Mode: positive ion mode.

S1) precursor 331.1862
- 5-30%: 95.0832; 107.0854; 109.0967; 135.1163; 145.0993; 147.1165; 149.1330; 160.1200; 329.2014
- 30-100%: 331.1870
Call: Best ion formula, uncertain: C18H28NaO4+. This scan alone may not settle the call. RT 328 s.

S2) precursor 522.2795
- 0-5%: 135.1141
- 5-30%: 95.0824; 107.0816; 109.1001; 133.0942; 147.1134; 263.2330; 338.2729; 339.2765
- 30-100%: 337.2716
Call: Composition C24H45NO9P+; not identified further. This scan alone may not settle the call. RT 335 s.

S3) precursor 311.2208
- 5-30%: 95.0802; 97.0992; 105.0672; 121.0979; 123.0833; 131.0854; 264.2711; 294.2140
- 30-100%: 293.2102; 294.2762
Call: Composition C18H31O4+; not identified further. Some main peaks are unassigned, so the spectrum may be mixed. RT 340 s.

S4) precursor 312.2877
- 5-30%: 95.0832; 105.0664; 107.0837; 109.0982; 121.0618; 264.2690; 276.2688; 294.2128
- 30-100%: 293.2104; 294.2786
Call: Composition C19H38NO2+; not identified further. Some main peaks are unassigned, so the spectrum may be mixed. RT 340 s.

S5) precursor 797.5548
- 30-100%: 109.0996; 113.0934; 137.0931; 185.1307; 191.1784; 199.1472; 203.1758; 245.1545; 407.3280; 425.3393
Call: Unknown. RT 341 s.

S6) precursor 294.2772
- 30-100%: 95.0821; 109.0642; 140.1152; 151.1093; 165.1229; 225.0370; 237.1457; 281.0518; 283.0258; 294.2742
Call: Composition C19H36NO+; not identified further. This scan alone may not settle the call. RT 342 s.

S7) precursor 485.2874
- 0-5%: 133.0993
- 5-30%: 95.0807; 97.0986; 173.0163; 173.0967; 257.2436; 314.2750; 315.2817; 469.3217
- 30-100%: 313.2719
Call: Likely the lipid LPG 16:0 (C22H45O9P, [M+H]+). (p = 0.75). RT 357 s.
Peak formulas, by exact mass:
  313.2719 C19H37O3+ (C3H9O6P lost)
  173.0967 C12H13O+

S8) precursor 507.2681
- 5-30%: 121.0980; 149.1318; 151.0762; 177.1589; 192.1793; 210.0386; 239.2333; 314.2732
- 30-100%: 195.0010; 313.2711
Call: Best ion formula, uncertain: C22H45NaO9P+. This scan alone may not settle the call. RT 357 s.

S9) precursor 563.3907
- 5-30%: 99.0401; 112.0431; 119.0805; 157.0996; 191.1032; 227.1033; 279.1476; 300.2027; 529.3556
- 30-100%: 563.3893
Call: Composition C31H56NaO7+; not identified further. This ion alone may not settle the call. RT 360 s.

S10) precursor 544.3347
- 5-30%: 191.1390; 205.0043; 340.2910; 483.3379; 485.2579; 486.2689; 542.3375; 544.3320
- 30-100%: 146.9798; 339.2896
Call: Best ion formula, uncertain: C26H52NNaO7P+. RT 364 s.

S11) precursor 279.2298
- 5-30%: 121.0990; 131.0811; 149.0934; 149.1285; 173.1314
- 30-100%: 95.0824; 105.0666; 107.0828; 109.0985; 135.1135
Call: Composition C18H31O2+; not identified further. This scan alone may not settle the call. Some main peaks are unassigned, so the spectrum may be mixed. RT 365 s.

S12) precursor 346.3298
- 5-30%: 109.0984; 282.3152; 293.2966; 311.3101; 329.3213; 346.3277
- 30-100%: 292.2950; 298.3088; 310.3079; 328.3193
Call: Composition C20H44NO3+; not identified further. This scan alone may not settle the call. RT 366 s.

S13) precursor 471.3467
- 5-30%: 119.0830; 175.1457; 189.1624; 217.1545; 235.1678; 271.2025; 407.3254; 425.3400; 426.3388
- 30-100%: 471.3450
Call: Composition C30H47O4+; not identified further. This scan alone may not settle the call. RT 370 s.

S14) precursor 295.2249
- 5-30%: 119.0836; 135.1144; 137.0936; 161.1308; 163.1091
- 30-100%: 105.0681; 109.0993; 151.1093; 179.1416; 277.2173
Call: Composition C18H31O3+; not identified further. This scan alone may not settle the call. Some main peaks are unassigned, so the spectrum may be mixed. RT 372 s.

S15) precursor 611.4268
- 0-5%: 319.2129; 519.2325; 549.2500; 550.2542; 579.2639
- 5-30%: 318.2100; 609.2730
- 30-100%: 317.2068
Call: Best ion formula, uncertain: C36H60NaO6+. (p = 0.72). RT 373 s.
Peak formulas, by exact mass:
  317.2068 C18H30NaO3+

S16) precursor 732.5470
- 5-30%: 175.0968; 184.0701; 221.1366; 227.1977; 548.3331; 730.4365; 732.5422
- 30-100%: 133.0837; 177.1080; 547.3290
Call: Best ion formula, uncertain: C36H78NO13+. This scan alone may not settle the call. Some main peaks are unassigned, so the spectrum may be mixed. RT 384 s.

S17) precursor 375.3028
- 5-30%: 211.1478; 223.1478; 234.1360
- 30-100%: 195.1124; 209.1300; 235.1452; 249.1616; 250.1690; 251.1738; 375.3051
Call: Best ion formula, uncertain: C28H39+. This scan alone may not settle the call. Some main peaks are unassigned, so the spectrum may be mixed. RT 394 s.

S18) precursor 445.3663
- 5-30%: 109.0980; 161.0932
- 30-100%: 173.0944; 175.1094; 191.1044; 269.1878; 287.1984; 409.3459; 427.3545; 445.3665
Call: Composition C29H49O3+; not identified further. This scan alone may not settle the call. Some main peaks are unassigned, so the spectrum may be mixed. RT 396 s.

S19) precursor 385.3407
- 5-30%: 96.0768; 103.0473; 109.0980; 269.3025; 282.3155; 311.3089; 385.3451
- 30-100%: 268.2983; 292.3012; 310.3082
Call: Best ion formula, uncertain: C22H45N2O3+. This scan alone may not settle the call. RT 397 s.

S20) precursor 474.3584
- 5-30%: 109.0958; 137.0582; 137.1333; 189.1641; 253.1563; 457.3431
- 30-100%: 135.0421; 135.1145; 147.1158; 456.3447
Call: Best ion formula, uncertain: C29H48NO4+. RT 397 s.

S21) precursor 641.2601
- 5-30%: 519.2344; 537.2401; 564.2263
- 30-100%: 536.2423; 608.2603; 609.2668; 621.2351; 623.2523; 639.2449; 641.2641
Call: Losses from the precursor: H2O to 623.2523. Candidate ion formulas, none certain: C32H38FN4O9+, score 0.45; C33H39F2N4O5S+, score 0.45. RT 399 s.

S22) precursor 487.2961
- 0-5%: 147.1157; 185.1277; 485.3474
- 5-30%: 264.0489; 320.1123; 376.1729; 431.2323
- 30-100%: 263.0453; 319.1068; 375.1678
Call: Composition C29H44O4P+; not identified further. This scan alone may not settle the call. RT 408 s.

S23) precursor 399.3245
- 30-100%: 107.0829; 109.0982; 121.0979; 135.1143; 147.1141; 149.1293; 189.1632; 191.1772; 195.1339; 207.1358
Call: Best ion formula, uncertain: C27H43O2+. This scan alone may not settle the call. Some main peaks are unassigned, so the spectrum may be mixed. RT 409 s.

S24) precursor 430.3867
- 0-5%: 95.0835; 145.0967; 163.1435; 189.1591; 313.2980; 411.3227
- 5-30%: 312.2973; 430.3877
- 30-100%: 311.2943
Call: Tentatively bis(2-hydroxyethyl)-methyl-(2-octadecanoyloxyethyl)azanium, CCCCCCCCCCCCCCCCCC(=O)OCC[N+](C)(CCO)CCO or a related isomer (C25H52NO4, [M]+). (p = 0.62). RT 418 s.
Ranked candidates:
  bis(2-hydroxyethyl)-methyl-(2-octadecanoyloxyethyl)azanium, CCCCCCCCCCCCCCCCCC(=O)OCC[N+](C)(CCO)CCO as [M]+ 62%
  2-(2-prop-2-enoxyethoxy)ethyl octadecanoate, C=CCOCCOCCOC(=O)CCCCCCCCCCCCCCCCC as [M+NH4]+ 4%
  2-[2-[2-(methylamino)ethoxy]ethoxy]ethyl octadecanoate, CCCCCCCCCCCCCCCCCC(=O)OCCOCCOCCNC as [M+H]+ 3%
  something else 31%
Peak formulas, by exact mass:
  430.3877 C25H52NO4+ (precursor)
  311.2943 C20H39O2+ (C5H13NO2 lost)

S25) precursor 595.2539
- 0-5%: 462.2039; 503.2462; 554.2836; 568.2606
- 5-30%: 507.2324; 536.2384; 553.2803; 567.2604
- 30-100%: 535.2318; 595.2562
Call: Likely formula C34H34N4O6 ([M+H]+, ion C34H35N4O6+). Class: Tetrapyrroles and derivatives. (p = 0.79). RT 419 s.
Peak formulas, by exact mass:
  595.2562 C34H35N4O6+ (precursor)
  567.2604 C33H35N4O5+ (CO lost)
  535.2318 C32H31N4O4+ (C2H4O2 lost)
  503.2462 C32H31N4O2+ (C2H4O4 lost)

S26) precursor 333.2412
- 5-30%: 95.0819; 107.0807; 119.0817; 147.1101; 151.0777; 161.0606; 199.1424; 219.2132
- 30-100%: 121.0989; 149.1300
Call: Best ion formula, uncertain: C21H33O3+. Some main peaks are unassigned, so the spectrum may be mixed. RT 420 s.

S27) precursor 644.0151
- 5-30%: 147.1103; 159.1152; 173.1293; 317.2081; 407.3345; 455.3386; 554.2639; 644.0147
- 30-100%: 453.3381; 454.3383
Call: Unassigned. RT 423 s.

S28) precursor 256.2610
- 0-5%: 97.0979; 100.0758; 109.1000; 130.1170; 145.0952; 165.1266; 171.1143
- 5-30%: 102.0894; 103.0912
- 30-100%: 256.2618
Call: Not annotated. RT 429 s.

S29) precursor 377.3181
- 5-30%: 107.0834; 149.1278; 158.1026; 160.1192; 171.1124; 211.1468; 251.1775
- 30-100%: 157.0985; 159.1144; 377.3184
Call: Best ion formula, uncertain: C28H41+. This scan alone may not settle the call. Some main peaks are unassigned, so the spectrum may be mixed. RT 430 s.

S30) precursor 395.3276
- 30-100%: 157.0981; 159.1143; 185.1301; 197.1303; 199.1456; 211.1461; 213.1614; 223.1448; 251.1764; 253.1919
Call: Candidate ion formulas, none certain: C26H44NaO+, score 0.40. RT 430 s.

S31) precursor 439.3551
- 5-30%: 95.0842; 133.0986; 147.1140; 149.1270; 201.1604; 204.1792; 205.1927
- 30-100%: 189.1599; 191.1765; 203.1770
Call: Composition C30H47O2+; not identified further. This scan alone may not settle the call. Some main peaks are unassigned, so the spectrum may be mixed. RT 433 s.

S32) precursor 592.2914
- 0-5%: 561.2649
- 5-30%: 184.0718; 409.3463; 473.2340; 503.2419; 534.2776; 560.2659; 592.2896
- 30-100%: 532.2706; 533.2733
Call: Likely formula C35H37N5O4 ([M+H]+, ion C35H38N5O4+). Class: Tetrapyrroles and derivatives. (p = 0.73). RT 434 s.
Peak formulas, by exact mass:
  592.2896 C35H38N5O4+ (precursor)
  560.2659 C34H34N5O3+ (CH4O lost)
  532.2706 C33H34N5O2+ (C2H4O2 lost)
  503.2419 C32H31N4O2+ (C3H7NO2 lost)
  473.2340 C31H29N4O+ (C4H9NO3 lost)
  184.0718 C7H10N3O3+

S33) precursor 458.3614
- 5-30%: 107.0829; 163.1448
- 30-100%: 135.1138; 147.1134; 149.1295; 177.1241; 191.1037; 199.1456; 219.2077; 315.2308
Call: Unknown. RT 437 s.

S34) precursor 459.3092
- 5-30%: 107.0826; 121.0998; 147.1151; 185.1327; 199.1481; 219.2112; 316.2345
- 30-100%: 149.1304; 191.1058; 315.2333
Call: Best ion formula, uncertain: C28H43O5+. This scan alone may not settle the call. RT 438 s.

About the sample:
Organism or sample type: Atta texana
Instrument: maXis
Sample: setting: fungus garden layer B; method: C18 reversed phase LC, maXis Q-TOF, ESI positive; extract: dichloromethane-methanol (2:1); material: fungus garden
Study: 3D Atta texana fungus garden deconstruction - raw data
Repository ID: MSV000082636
